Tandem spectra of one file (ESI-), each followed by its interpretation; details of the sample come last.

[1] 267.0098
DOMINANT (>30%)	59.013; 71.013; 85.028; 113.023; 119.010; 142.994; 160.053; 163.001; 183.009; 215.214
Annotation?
No formula scored well. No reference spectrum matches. The spectrum may be mixed. Retention 5.2 min. Collision energy 40.

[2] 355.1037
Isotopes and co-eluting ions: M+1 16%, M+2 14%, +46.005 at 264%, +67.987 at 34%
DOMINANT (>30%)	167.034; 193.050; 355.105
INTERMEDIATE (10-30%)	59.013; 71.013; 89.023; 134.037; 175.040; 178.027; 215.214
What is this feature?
Losses from the precursor: C6H10O5 to 193.050, C6H12O6 to 175.040. No formula scored well. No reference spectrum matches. Retention 5.2 min. Collision energy 40.

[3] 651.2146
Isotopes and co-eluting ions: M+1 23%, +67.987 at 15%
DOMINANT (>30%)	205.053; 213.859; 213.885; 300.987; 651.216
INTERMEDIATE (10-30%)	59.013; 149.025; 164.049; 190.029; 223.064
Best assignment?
No formula scored well. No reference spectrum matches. Retention 5.2 min. Collision energy 40.

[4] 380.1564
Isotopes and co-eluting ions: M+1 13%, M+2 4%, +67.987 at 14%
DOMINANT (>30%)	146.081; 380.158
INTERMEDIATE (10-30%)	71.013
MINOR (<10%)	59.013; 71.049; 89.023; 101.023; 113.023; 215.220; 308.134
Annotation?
No formula scored well. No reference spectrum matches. Retention 5.1 min. Collision energy 40.

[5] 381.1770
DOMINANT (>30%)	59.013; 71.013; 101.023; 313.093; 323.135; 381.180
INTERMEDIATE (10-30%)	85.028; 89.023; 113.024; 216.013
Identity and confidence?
No formula scored well. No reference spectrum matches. The spectrum may be mixed. Retention 5.3 min. Collision energy 40.

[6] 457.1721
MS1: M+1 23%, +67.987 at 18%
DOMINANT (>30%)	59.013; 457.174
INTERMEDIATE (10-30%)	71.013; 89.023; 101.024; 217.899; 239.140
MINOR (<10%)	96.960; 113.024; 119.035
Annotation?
No formula scored well. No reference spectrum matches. Retention 5.1 min. Collision energy 40.

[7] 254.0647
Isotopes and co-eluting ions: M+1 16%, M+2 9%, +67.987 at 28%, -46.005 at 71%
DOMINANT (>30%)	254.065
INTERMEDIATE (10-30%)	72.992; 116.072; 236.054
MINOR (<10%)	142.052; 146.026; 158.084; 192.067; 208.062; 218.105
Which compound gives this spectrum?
No formula scored well. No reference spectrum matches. Retention 5.1 min. Collision energy 40.

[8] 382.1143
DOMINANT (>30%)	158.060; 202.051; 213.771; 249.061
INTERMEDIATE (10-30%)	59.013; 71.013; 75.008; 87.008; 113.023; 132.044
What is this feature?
Losses from the precursor: C6H12O6 to 202.051. No formula scored well. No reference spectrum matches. The spectrum may be mixed. Retention 5.2 min. Collision energy 40.

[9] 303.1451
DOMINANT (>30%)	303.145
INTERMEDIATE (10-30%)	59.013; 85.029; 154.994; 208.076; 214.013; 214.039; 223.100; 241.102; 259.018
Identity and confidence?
Tentative composition C14H23O7-. The spectrum may be mixed. Retention 5.2 min. Collision energy 40.

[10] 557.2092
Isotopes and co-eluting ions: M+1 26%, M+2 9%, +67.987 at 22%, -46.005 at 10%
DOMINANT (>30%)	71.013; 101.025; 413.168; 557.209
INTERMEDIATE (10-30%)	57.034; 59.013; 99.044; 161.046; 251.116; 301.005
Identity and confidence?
No formula scored well. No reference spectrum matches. Retention 5.2 min. Collision energy 40.

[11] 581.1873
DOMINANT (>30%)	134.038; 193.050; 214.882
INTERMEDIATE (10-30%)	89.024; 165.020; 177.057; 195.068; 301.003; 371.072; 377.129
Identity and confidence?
Ion formula C27H33O14-; adduct and structure open. This scan alone may not settle the call. The spectrum may be mixed. Retention 5.3 min. Collision energy 40.

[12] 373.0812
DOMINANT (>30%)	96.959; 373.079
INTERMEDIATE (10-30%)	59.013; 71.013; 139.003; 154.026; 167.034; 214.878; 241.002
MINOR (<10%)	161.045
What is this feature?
Tentative composition C12H21O11S-. The spectrum may be mixed. Retention 5.3 min. Collision energy 40.
Peak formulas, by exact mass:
  373.079 C12H21O11S- precursor
  167.034 C8H7O4-
  161.045 C6H9O5-
  154.026 C7H6O4-•
  96.959 HO4S-
  71.013 C3H3O2-
  59.013 C2H3O2-

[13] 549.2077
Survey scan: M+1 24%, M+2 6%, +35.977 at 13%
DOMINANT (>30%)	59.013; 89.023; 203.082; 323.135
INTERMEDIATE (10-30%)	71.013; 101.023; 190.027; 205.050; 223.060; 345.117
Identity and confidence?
No formula scored well. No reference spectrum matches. Retention 5.2 min. Collision energy 40.

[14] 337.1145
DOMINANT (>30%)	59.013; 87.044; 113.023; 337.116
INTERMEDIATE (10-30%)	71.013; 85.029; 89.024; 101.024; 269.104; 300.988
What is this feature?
No formula scored well. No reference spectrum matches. The spectrum may be mixed. Retention 5.2 min. Collision energy 40.

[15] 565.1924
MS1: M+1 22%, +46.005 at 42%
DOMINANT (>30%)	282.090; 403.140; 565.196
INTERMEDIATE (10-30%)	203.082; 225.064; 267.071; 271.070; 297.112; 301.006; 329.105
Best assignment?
No formula scored well. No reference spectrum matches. Retention 5.2 min. Collision energy 40.

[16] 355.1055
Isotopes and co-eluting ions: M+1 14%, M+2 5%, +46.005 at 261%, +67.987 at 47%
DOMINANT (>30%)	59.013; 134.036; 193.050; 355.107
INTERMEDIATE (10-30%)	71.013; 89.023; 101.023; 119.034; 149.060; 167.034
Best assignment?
Losses from the precursor: C6H10O5 to 193.050. Tentative formulas, best first: C17H15N4O5- (score 0.16, explains 83%). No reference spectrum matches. Retention 5.2 min. Collision energy 40.

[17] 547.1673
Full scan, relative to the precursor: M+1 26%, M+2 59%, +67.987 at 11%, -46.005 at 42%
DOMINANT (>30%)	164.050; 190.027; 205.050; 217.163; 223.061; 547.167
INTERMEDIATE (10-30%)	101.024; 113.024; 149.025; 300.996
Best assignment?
Ion formula C23H31O15-; adduct and structure open. This scan alone may not settle the call. Retention 5.1 min. Collision energy 40.

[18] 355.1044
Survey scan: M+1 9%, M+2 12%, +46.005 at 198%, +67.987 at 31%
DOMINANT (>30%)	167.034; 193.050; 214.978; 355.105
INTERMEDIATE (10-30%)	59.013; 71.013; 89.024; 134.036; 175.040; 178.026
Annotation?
Losses from the precursor: C6H10O5 to 193.050, C6H12O6 to 175.040. No formula scored well. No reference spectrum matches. Retention 5.3 min. Collision energy 40.

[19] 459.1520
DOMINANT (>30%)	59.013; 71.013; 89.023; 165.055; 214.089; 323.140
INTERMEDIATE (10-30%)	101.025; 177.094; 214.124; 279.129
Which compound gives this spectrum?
Tentative composition C20H27O12-. The spectrum may be mixed. Retention 5.2 min. Collision energy 40.

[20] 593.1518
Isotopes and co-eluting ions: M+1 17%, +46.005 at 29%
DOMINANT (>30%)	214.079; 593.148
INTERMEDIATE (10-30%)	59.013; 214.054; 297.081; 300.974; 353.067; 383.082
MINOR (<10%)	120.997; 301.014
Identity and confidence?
Ion formula C27H29O15-; adduct and structure open. This scan alone may not settle the call. Retention 5.2 min. Collision energy 40.

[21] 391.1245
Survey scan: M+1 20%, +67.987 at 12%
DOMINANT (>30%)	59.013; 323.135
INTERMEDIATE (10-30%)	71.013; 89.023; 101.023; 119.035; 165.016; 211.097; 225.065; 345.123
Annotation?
Ion formula C16H23O11-; adduct and structure open. Retention 5.2 min. Collision energy 40.

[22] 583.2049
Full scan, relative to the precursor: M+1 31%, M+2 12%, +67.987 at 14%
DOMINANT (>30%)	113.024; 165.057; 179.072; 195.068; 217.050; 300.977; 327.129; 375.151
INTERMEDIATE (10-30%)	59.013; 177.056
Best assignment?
Ion formula C27H35O14-; adduct and structure open. This scan alone may not settle the call. Retention 5.3 min. Collision energy 40.

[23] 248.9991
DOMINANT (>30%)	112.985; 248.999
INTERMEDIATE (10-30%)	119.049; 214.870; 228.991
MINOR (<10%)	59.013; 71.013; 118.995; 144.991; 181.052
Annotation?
No formula scored well. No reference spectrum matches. The spectrum may be mixed. Retention 5.2 min. Collision energy 40.

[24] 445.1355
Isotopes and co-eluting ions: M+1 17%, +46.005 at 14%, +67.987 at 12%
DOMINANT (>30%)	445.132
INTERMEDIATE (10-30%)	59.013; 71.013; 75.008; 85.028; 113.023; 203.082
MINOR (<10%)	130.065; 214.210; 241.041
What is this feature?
Tentative composition C19H25O12-. This scan alone may not settle the call. Retention 5.2 min. Collision energy 40.
Peak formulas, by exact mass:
  445.132 C19H25O12- precursor
  113.023 C5H5O3-
  85.028 C4H5O2-
  75.008 C2H3O3-
  71.013 C3H3O2-
  59.013 C2H3O2-

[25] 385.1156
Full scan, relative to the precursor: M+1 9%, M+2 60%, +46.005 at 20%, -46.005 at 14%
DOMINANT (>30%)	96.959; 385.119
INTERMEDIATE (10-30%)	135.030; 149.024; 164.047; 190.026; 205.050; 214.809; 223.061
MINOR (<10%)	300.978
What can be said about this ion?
Losses from the precursor: C6H10O5 to 223.061, C6H12O6 to 205.050. No formula scored well. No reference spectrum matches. Retention 5.2 min. Collision energy 40.

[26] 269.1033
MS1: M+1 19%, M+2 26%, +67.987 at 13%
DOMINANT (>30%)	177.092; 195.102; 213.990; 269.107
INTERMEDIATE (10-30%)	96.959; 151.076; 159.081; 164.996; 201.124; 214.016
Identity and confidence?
Losses from the precursor: C2H2O3 to 195.102. No formula scored well. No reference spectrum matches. Retention 5.1 min. Collision energy 40.

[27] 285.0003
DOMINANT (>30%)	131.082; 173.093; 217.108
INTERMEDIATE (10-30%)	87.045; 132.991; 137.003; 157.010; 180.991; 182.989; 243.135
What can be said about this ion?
No formula scored well. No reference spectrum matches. The spectrum may be mixed. Retention 5.2 min. Collision energy 40.

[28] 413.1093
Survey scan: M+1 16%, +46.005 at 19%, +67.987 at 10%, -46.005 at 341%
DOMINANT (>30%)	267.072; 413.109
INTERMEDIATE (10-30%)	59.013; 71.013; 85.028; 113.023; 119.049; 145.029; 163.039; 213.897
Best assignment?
No formula scored well. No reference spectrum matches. Retention 5.2 min. Collision energy 40.

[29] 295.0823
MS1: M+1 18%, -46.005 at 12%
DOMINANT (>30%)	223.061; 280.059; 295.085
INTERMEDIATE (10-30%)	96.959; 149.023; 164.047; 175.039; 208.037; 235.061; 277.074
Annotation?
Losses from the precursor: C6H10O4 to 149.023. No formula scored well. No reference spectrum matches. Retention 5.3 min. Collision energy 40.

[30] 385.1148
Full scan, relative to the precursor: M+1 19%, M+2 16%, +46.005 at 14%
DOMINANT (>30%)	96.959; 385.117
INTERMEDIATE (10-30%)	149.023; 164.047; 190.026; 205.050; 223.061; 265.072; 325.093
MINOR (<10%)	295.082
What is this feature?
Losses from the precursor: C6H10O5 to 223.061, C6H12O6 to 205.050. No formula scored well. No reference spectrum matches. Retention 5.2 min. Collision energy 40.

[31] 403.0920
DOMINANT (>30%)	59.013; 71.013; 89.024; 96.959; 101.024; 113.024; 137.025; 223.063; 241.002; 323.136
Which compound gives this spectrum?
No formula scored well. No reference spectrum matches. The spectrum may be mixed. Retention 5.2 min. Collision energy 40.

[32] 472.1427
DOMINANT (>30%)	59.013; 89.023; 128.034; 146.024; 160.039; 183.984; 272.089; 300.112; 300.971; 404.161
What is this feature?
Tentative formulas, best first: C16H30N3O9S2- (score 0.12, explains 84%). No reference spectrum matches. The spectrum may be mixed. Retention 5.1 min. Collision energy 40.

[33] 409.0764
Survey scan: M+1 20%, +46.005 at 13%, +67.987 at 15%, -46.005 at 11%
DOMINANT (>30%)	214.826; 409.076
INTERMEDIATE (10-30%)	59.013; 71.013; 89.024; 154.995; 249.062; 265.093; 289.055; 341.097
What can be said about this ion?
No formula scored well. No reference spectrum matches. Retention 5.2 min. Collision energy 40.

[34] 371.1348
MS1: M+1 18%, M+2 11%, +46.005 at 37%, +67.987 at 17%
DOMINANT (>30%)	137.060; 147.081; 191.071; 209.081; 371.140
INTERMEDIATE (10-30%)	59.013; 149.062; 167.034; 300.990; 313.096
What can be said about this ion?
Losses from the precursor: C6H10O5 to 209.081, C6H12O6 to 191.071. No formula scored well. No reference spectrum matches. Retention 5.2 min. Collision energy 40.

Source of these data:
Organism: Triticum aestivum
Instrument: Thermo Q Exactive HF-X Orbitrap
Sample metadata: extract: 80% methanol; strain: Zhoumai 22; material: grain; method: negative polarity, C18; chromatography: Reversed phase; Thermo Hypersil GOLD C18 (100 x 2.1mm, 1.9um); sample source: wheat grains
Project: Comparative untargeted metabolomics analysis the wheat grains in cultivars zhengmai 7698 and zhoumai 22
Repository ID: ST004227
